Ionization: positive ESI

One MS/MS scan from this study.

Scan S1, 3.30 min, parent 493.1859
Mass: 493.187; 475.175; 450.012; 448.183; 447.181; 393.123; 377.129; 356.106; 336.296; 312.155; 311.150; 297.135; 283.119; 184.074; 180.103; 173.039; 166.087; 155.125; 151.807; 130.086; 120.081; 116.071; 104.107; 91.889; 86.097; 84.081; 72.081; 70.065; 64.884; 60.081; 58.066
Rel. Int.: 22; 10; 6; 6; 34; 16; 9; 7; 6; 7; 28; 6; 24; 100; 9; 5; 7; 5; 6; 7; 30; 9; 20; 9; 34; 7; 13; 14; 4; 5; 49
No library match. No confident formula. Neutral losses: CH2O2 to 447.181. By mass alone: 166.087 C9H12NO2+, 130.086 C6H12NO2+, 120.081 C8H10N+, 116.071 C5H10NO2+, 104.107 C5H14NO+, 86.097 C5H12N+, 84.081 C5H10N+, 72.081 C4H10N+, 70.065 C4H8N+, 60.081 C3H10N+, 58.066 C3H8N+. Often a marker: 120.081 (phenylalanine immonium), 104.107 (choline); isomers are possible.
